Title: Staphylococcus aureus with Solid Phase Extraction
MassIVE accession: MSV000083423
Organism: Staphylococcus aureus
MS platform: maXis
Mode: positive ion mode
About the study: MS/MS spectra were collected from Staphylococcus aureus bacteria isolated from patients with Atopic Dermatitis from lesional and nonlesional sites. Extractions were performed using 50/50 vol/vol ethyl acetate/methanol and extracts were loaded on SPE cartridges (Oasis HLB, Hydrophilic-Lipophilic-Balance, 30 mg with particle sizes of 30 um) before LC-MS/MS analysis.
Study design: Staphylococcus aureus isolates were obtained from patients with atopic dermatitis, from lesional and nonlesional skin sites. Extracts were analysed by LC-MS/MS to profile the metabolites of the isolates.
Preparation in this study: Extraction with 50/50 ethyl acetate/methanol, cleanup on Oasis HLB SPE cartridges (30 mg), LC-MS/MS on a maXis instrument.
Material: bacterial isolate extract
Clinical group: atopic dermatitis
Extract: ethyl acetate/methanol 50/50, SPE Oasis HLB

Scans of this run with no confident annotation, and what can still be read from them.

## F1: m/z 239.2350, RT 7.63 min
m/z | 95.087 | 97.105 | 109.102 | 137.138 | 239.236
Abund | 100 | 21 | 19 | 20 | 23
assignment | C7H11+ | - | C8H13+ | - | C16H31O+ (precursor)
What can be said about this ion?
Best ion formula, uncertain: C16H31O+. Confidence 0.72.
Chance of each structure for C16H30O [M+H]+: Muscone, CC1CCCCCCCCCCCCC(=O)C1: 0.17 | not listed: 0.83

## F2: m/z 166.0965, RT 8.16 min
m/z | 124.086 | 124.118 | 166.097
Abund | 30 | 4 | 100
assignment | C6H10N3+ | - | C8H12N3O+ (precursor)
Which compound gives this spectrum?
C8H12N3O+; most likely C8H11N3O as [M+H]+. No structure assigned. A better scan would help confirm this. Confidence 0.80.

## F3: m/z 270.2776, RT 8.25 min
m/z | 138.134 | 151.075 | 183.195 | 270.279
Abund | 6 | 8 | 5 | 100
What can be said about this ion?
Best ion formula, uncertain: C17H36NO+. A better scan would help confirm this.

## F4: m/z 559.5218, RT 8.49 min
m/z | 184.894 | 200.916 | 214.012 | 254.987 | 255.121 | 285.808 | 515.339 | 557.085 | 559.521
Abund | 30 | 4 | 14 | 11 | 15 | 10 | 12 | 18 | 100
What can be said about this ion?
Best ion formula, uncertain: C34H68N2NaO2+. Another ion of the same compound would help confirm this.

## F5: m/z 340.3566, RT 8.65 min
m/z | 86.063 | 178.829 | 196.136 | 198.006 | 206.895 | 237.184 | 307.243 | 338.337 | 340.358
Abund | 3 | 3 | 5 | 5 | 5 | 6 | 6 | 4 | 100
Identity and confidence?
Ion formula C22H46NO+; adduct and structure open. A better scan would help confirm this.

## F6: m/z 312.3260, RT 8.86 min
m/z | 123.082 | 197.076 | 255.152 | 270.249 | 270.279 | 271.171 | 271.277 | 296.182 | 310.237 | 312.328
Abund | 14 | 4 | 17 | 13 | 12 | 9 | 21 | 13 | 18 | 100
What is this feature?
Best ion formula, uncertain: C20H42NO+. A better scan would help confirm this.

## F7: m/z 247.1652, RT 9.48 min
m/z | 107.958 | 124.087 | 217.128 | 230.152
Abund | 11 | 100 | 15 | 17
assignment | - | C6H10N3+ | - | -
Best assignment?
Best ion formula, uncertain: C12H19N6+. A better scan would help confirm this. Confidence 0.90.

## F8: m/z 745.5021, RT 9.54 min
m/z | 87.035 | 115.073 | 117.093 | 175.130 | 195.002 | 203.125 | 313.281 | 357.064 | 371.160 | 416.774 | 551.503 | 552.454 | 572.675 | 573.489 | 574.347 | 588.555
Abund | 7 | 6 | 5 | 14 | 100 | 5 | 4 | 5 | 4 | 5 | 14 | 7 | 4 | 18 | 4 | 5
assignment | - | - | - | - | C3H9NaO6P+ | C10H19O4+ | - | - | - | - | - | - | - | - | - | -
Best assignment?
Best ion formula, uncertain: C38H75NaO10P+.

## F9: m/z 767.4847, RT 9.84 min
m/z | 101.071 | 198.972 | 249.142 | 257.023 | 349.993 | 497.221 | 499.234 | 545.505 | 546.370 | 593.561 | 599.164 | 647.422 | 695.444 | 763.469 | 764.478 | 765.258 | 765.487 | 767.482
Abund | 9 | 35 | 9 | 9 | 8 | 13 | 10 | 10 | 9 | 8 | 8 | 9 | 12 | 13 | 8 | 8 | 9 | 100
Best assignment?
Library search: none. No formula scored well. By mass alone: 101.071 C4H9N2O+.

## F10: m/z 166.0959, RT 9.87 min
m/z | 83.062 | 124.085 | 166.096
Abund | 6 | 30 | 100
assignment | C4H7N2+ | C6H10N3+ | C8H12N3O+ (precursor)
What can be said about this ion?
Best ion formula, uncertain: C8H12N3O+. Confidence 0.53.

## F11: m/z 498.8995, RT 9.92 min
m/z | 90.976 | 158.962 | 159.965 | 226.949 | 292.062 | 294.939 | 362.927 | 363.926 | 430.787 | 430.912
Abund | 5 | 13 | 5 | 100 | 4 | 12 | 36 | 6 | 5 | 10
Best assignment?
Reads as inorganic or metal-containing ion. Confidence 0.80.
